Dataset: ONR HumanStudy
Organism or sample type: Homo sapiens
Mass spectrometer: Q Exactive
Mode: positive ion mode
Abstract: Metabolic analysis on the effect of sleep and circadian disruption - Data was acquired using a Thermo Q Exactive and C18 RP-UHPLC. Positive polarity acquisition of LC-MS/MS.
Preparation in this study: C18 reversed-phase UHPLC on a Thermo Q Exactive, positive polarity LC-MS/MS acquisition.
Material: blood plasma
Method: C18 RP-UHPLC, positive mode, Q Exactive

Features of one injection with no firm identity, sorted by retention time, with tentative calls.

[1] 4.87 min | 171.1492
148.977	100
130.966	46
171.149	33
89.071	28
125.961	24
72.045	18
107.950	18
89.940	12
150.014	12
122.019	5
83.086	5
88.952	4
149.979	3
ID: Tentative composition C9H19N2O+. Some main peaks are unassigned, so the spectrum may be mixed.

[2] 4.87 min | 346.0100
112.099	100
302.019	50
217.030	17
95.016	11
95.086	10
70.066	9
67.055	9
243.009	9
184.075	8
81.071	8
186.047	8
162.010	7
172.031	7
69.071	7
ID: Reads as metal adduct ion. Estimated probability 0.58.

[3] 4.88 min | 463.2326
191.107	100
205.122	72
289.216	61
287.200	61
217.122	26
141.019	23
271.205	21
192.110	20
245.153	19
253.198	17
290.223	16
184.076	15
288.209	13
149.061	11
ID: The ion is C25H35O8+. A better scan would help confirm this. Estimated probability 0.95.
Peak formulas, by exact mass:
- 141.019 = C6H5O4+
- 191.107 = C12H15O2+
- 205.122 = C13H17O2+
- 217.122 = C14H17O2+
- 245.153 = C16H21O2+
- 271.205 = C19H27O+
- 287.200 = C19H27O2+
- 288.209 = C19H28O2+•
- 289.216 = C19H29O2+
- 290.223 = C19H30O2+•
